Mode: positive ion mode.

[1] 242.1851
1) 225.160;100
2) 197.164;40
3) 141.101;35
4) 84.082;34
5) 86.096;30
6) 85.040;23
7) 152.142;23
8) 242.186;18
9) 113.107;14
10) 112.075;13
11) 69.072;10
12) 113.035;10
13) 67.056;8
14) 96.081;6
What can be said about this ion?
Likely formula C12H23N3O2 ([M+H]+, ion C12H24N3O2+). Confidence 0.72. It comes off at 2.0 min.
Ranked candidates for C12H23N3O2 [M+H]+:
  40% 3-(4-aminobutyl)-6-(2-methylpropyl)piperazine-2,5-dione, CC(C)CC1NC(=O)C(CCCCN)NC1=O
  10% 3-(4-aminobutyl)-6-[(2S)-butan-2-yl]piperazine-2,5-dione, CCC(C)C1NC(=O)C(CCCCN)NC1=O (in silico)
  50% other
Peaks:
  84.082: C5H10N+
  85.040: C3H5N2O+
  86.096: C5H12N+
  96.081: C6H10N+
  113.035: C4H5N2O2+
  113.107: C6H13N2+
  197.164: C11H21N2O+
  225.160: C12H21N2O2+
  242.186: precursor

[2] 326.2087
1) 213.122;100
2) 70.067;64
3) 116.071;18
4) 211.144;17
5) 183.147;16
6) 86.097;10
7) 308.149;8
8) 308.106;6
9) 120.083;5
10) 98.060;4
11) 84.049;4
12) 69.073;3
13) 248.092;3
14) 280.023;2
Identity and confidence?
By mass alone: 116.071 C5H10NO2+, 86.097 C5H12N+. No confident formula. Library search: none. It comes off at 2.0 min.

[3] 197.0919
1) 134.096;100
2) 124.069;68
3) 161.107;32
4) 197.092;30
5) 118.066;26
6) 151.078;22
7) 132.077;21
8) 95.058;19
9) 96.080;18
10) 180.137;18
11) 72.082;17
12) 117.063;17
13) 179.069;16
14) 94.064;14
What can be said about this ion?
Ion formula probably C9H13N2O3+. It comes off at 2.0 min.

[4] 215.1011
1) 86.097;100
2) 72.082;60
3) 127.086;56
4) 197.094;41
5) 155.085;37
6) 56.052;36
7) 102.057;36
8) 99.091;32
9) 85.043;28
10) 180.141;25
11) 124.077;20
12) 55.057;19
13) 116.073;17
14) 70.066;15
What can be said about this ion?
Composition C9H15N2O4+; not identified further. This scan alone may not settle the call. It comes off at 2.0 min.

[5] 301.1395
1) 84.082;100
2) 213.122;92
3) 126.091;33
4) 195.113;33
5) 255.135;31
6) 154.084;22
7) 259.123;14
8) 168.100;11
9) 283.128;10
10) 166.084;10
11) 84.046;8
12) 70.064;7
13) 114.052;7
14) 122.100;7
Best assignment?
Likely formula C13H20N2O6 ([M+H]+, ion C13H21N2O6+). Confidence 0.84. It comes off at 2.1 min.
Peaks:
  84.082: C5H10N+
  126.091: C7H12NO+
  195.113: C10H15N2O2+
  255.135: C12H19N2O4+
  283.128: C13H19N2O5+

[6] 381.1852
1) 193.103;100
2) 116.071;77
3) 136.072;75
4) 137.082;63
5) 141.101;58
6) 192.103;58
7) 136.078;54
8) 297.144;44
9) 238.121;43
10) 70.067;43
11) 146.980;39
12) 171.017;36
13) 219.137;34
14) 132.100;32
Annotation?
[M+H]+ of C18H25N3O6; a weak lead is Tyr-Thr-Pro, CC(O)C(NC(=O)C(N)Cc1ccc(O)cc1)C(=O)N1CCCC1C(=O)O or something close to it. What was isolated is the M+1 isotope of that ion. Confidence 0.56. It comes off at 2.1 min.

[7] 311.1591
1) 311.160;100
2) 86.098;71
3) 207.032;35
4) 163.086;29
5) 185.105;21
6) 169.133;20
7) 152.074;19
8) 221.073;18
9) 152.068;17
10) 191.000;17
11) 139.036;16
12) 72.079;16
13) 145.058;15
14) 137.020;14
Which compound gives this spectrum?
Ion formula probably C15H23N2O5+. This scan alone may not settle the call. It comes off at 2.1 min.

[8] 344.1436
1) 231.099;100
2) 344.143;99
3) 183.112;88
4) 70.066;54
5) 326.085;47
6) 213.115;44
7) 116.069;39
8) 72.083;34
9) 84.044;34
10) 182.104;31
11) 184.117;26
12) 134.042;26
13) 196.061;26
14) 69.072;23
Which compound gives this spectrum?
By mass alone: 84.044 C4H6NO+, 70.066 C4H8N+. Commonly read as 84.044 (glutamate or glutamine fragment), 70.066 (proline immonium), though other structures fit. No confident formula. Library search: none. It comes off at 2.1 min.

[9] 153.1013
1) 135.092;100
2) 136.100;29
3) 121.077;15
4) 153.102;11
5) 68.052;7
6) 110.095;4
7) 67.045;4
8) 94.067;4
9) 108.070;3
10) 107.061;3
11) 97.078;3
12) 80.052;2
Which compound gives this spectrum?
Ion formula probably C8H13N2O+. This spectrum alone may not be enough to confirm it. Confidence 0.62. It comes off at 2.1 min.
Peaks:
  121.077: C7H9N2+
  135.092: C8H11N2+
  136.100: C8H12N2+•
  153.102: precursor

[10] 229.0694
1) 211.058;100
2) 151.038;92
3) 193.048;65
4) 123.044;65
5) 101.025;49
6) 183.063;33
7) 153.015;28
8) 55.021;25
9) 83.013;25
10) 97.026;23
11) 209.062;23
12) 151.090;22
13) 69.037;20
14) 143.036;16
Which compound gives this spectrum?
Ion formula probably C10H13O6+. It comes off at 2.1 min.

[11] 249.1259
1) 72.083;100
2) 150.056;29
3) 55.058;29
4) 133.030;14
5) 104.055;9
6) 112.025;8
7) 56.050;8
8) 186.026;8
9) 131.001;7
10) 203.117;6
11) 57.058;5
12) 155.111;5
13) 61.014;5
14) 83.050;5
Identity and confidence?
Ion formula probably C10H21N2O3S+. This scan alone may not settle the call. Much of the strong signal is not assigned to this ion. It comes off at 2.1 min.

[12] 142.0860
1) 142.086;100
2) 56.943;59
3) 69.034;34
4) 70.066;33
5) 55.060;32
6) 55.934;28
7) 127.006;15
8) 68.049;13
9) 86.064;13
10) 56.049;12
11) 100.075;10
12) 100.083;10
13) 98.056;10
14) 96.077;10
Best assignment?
Composition C7H12NO2+; not identified further. It comes off at 2.1 min.

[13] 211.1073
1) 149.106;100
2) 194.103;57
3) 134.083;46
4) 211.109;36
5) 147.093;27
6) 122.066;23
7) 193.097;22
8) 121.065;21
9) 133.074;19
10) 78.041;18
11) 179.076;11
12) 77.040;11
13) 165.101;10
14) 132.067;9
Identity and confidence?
Composition C10H15N2O3+; not identified further. This scan alone may not settle the call. It comes off at 2.1 min.

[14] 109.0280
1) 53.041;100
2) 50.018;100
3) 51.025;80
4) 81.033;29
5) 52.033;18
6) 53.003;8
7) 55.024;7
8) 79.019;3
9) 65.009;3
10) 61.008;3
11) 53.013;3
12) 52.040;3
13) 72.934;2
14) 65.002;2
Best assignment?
Likely formula C6H4O2 ([M+H]+, ion C6H5O2+). Much of the strong signal is not assigned to this ion. It comes off at 2.2 min.

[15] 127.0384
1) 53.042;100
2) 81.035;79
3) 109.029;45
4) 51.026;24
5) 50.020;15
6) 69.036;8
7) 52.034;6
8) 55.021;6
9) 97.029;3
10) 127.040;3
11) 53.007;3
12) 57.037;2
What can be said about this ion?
Composition C6H7O3+; not identified further. Another ion of the same compound would help confirm this. Much of the strong signal is not assigned to this ion. It comes off at 2.2 min.

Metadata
Source given for the study: vinegar
Acquired on: Agilent 5977B,  TripleTOF5600
Material: commercial vinegar
Title: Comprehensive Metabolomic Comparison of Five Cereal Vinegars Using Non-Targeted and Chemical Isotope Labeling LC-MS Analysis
